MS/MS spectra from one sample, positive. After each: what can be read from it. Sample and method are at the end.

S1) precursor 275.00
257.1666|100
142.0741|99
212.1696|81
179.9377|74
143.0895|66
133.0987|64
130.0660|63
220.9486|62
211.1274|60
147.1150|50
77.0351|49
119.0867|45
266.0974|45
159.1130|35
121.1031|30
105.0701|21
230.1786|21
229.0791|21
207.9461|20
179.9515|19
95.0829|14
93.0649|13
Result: Likely inorganic or metal-containing ion. A better scan would help confirm this. Confidence 0.78. RT 8.5 min.

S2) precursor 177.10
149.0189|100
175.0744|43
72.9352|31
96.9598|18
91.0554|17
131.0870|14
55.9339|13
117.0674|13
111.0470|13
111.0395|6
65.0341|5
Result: Likely inorganic or metal-containing ion. A better scan would help confirm this. Confidence 0.78. RT 8.4 min.

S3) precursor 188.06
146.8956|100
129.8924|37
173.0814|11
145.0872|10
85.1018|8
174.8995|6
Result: Likely inorganic or metal-containing ion. A better scan would help confirm this. Confidence 0.78. RT 8.5 min.

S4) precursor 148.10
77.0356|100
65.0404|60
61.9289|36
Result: Likely inorganic or metal-containing ion. A better scan would help confirm this. Confidence 0.78. RT 8.5 min.

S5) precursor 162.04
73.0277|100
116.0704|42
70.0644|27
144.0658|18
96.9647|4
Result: No formula scored well. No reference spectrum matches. RT 8.5 min.

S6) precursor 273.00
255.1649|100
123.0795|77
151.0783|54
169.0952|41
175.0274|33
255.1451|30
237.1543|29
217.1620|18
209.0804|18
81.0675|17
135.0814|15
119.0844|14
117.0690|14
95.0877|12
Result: Likely inorganic or metal-containing ion. A better scan would help confirm this. Confidence 0.78. RT 8.5 min.

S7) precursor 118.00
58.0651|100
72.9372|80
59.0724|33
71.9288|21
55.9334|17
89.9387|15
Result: Likely inorganic or metal-containing ion. Confidence 0.80. RT 8.4 min.

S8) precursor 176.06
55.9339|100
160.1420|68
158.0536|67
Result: Likely inorganic or metal-containing ion. A better scan would help confirm this. Confidence 0.78. RT 8.5 min.

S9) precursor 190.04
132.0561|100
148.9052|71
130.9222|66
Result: Likely inorganic or metal-containing ion. A better scan would help confirm this. Confidence 0.78. RT 8.5 min.

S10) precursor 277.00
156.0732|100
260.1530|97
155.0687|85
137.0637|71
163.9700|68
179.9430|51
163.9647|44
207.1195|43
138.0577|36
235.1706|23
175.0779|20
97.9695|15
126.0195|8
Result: Likely inorganic or metal-containing ion. A better scan would help confirm this. Confidence 0.78. RT 8.4 min.

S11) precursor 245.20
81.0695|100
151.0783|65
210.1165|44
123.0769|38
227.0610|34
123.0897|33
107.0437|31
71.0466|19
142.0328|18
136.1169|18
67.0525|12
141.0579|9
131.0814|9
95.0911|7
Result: Likely inorganic or metal-containing ion. A better scan would help confirm this. Confidence 0.78. RT 8.5 min.

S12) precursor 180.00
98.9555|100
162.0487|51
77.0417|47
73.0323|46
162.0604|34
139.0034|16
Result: Likely inorganic or metal-containing ion. A better scan would help confirm this. Confidence 0.78. RT 8.4 min.

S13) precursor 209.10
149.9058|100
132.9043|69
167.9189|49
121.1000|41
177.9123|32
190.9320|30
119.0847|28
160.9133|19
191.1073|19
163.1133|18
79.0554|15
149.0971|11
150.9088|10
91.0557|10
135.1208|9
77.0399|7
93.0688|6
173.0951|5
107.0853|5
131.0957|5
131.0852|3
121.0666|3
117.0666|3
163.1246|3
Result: Likely inorganic or metal-containing ion. Confidence 0.80. RT 8.5 min.

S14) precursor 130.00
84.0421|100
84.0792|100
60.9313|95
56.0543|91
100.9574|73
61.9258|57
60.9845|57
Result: Likely inorganic or metal-containing ion. A better scan would help confirm this. Confidence 0.78. RT 8.4 min.

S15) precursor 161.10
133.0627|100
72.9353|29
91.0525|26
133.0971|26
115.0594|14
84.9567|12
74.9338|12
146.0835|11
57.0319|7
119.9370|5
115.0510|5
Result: Likely inorganic or metal-containing ion. A better scan would help confirm this. Confidence 0.78. RT 8.4 min.

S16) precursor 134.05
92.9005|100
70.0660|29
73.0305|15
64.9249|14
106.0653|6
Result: Likely inorganic or metal-containing ion. A better scan would help confirm this. Confidence 0.78. RT 8.5 min.

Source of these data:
Sample origin: Mus musculus
Instrument: ABI Sciex 5600 TripleTOF
Genotype: Ahr heterozygous (Ahr+/-)
Material: serum
Treatment: none (chow diet)
Run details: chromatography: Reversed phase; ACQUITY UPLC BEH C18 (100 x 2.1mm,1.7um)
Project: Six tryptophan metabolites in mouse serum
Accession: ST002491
